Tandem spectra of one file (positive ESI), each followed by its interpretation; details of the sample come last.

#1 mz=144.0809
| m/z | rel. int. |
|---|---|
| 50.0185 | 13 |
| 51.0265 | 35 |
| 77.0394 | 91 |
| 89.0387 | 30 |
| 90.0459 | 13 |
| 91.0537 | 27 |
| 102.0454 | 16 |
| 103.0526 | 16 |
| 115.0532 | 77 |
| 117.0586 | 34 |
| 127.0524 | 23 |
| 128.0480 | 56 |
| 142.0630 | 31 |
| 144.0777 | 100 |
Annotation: Low-mass fragments fit 89.0387 C7H5+, 77.0394 C6H5+. It comes off at 7.0 min.

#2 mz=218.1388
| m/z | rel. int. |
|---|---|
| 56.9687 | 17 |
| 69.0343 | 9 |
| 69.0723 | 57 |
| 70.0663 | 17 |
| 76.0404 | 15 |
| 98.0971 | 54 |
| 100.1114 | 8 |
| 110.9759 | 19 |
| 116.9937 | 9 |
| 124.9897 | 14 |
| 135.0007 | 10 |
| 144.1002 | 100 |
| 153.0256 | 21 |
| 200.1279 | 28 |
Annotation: Ion formula C10H20NO4+; adduct and structure open. Much of the strong signal is not assigned to this ion. It comes off at 7.0 min.

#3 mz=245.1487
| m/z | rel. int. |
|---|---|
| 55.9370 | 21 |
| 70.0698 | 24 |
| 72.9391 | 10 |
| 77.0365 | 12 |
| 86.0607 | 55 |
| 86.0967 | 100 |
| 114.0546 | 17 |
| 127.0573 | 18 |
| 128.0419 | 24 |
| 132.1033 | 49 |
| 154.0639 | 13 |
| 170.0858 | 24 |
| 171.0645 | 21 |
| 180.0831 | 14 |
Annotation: Ion C11H21N2O4+, likely [M+H]+ of C11H20N2O4; structure open. It comes off at 7.0 min.

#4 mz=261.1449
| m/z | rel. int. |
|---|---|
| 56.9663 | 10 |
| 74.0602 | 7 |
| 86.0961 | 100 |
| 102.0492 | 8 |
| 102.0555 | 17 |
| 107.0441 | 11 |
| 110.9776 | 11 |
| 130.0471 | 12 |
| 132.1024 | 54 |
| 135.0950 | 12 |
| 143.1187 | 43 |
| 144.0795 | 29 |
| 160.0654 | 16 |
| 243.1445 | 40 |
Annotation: Ion C11H21N2O5+, likely [M+H]+ of C11H20N2O5; structure open. Class: Carboxylic acids and derivatives. Estimated probability 0.84. It comes off at 7.0 min.
Peaks: m/z 74.0602 C3H8NO+; m/z 86.0961 C5H12N+; m/z 102.0555 C4H8NO2+; m/z 107.0441 C2H7N2O3+; m/z 132.1024 C6H14NO2+; m/z 143.1187 C7H15N2O+
Chance of each structure for C11H20N2O5 [M+H]+: 2-[[(4S)-4-amino-4-carboxybutanoyl]amino]hexanoic acid, CCCCC(NC(=O)CCC(N)C(=O)O)C(=O)O: 6%; gamma-Glu-Ile, CCC(C)C(NC(=O)CCC(N)C(=O)O)C(=O)O: 4%; something else: 90%

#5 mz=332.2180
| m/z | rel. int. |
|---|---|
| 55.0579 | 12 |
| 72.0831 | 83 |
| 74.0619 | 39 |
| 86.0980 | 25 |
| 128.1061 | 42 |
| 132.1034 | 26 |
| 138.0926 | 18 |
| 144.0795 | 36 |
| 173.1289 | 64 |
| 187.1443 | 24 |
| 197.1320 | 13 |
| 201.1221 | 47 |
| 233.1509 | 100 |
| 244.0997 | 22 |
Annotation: Ion C15H30N3O5+, likely [M+H]+ of C15H29N3O5; structure open. A better scan would help confirm this. Estimated probability 0.79. It comes off at 7.0 min.
Peaks: m/z 128.1061 C7H14NO+; m/z 138.0926 C8H12NO+; m/z 173.1289 C8H17N2O2+; m/z 187.1443 C9H19N2O2+; m/z 201.1221 C9H17N2O3+; m/z 233.1509 C10H21N2O4+ (C5H9NO lost)
Chance of each structure for C15H29N3O5 [M+H]+: Val-Thr-Leu, CC(C)CC(NC(=O)C(NC(=O)C(N)C(C)C)C(C)O)C(=O)O: 9%; Val-Thr-Ile, CCC(C)C(NC(=O)C(NC(=O)C(N)C(C)C)C(C)O)C(=O)O: 4%; something else: 87%

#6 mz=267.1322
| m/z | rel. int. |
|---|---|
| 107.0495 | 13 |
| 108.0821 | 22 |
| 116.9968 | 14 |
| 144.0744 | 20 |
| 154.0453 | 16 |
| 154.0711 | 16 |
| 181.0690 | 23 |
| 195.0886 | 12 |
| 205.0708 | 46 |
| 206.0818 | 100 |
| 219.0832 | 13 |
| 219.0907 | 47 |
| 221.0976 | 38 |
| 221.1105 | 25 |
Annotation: Best ion formula, uncertain: C11H20N2NaO4+. This ion alone may not settle the call. It comes off at 7.0 min.

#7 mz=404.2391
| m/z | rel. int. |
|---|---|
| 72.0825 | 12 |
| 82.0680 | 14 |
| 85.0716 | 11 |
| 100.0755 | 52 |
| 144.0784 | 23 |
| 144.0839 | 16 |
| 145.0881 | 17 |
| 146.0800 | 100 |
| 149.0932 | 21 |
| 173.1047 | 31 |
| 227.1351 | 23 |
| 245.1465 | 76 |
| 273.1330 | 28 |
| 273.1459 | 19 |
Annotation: Low-mass fragments fit 146.0800 C6H12NO3+. It comes off at 7.0 min.

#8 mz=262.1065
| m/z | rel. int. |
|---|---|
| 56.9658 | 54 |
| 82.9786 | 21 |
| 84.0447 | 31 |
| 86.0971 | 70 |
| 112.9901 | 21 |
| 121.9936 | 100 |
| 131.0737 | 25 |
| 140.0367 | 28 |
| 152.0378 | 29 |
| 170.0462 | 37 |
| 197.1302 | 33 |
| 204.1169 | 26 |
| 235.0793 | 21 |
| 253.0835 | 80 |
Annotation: Best ion formula, uncertain: C12H17NNaO4+. This ion alone may not settle the call. Much of the strong signal is not assigned to this ion. It comes off at 7.1 min.

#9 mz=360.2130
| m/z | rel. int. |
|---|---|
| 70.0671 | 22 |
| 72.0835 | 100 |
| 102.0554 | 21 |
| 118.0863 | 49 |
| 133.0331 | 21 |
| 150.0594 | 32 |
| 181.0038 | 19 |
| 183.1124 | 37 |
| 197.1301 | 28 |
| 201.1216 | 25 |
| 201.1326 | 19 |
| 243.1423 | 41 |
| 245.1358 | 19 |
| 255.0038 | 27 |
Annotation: Best ion formula, uncertain: C16H30N3O6+. It comes off at 7.1 min.

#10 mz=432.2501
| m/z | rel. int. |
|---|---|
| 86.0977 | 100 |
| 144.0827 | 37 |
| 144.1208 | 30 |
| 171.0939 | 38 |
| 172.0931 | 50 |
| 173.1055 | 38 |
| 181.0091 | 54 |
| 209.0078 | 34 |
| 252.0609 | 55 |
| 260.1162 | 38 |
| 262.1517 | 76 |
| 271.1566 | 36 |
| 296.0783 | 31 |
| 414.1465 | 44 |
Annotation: Best ion formula, uncertain: C19H35N4O7+. The selected precursor is its M+1 isotope peak. It comes off at 7.1 min.

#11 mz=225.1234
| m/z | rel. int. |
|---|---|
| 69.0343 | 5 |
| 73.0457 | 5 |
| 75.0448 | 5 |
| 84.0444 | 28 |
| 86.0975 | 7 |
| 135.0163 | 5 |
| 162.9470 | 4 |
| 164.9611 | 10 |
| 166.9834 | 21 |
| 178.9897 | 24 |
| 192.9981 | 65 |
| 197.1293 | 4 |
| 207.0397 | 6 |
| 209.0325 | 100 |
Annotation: Ion formula C11H17N2O3+; adduct and structure open. This ion alone may not settle the call. Much of the strong signal is not assigned to this ion. It comes off at 7.2 min.

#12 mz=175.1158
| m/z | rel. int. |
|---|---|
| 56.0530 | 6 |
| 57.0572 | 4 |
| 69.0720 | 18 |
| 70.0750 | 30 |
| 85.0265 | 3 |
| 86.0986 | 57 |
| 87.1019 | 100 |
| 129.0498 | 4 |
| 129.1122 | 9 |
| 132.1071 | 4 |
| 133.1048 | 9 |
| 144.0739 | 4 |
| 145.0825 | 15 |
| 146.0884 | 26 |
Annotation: Ion formula C8H16NO3+; adduct and structure open. The selected precursor is its M+1 isotope peak. It comes off at 7.2 min.

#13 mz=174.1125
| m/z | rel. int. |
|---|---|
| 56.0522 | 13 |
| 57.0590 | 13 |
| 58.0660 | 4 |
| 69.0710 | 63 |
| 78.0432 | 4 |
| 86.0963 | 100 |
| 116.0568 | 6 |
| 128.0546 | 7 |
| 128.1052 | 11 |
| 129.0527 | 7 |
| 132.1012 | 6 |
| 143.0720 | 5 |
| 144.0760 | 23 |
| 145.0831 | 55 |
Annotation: Best ion formula, uncertain: C8H16NO3+. This ion alone may not settle the call. Estimated probability 0.88. It comes off at 7.2 min.
Peaks: m/z 58.0660 C3H8N+; m/z 69.0710 C5H9+; m/z 86.0963 C5H12N+ (C3H4O3 lost); m/z 132.1012 C6H14NO2+ (C2H2O lost)

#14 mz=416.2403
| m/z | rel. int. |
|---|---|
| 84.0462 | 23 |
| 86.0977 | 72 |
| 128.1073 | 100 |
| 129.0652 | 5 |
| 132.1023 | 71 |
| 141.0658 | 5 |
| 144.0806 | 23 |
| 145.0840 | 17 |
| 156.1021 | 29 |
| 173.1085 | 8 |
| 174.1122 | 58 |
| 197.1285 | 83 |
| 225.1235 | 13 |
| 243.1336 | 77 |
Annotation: Ion C19H34N3O7+, likely [M+H]+ of C19H33N3O7; structure open. Estimated probability 0.81. It comes off at 7.2 min.
Peaks: m/z 86.0977 C5H12N+; m/z 128.1073 C7H14NO+; m/z 129.0652 C5H9N2O2+; m/z 132.1023 C6H14NO2+; m/z 141.0658 C6H9N2O2+; m/z 144.0806 C10H10N+; m/z 156.1021 C8H14NO2+; m/z 173.1085 C11H13N2+; m/z 174.1122 C8H16NO3+; m/z 197.1285 C10H17N2O2+; m/z 225.1235 C11H17N2O3+; m/z 243.1336 C11H19N2O4+

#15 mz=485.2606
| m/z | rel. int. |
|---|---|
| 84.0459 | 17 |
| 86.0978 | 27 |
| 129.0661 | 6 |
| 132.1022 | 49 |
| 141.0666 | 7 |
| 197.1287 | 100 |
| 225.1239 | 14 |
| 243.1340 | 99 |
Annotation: Best ion formula, uncertain: C22H37N4O8+. Class: Carboxylic acids and derivatives. Estimated probability 0.90. It comes off at 7.2 min.
Peaks: m/z 129.0661 C5H9N2O2+; m/z 132.1022 C6H14NO2+; m/z 141.0666 C6H9N2O2+; m/z 197.1287 C10H17N2O2+; m/z 225.1239 C11H17N2O3+; m/z 243.1340 C11H19N2O4+

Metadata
Source given for the study: vinegar
MS platform: Agilent 5977B,  TripleTOF5600
Material: commercial vinegar
Title: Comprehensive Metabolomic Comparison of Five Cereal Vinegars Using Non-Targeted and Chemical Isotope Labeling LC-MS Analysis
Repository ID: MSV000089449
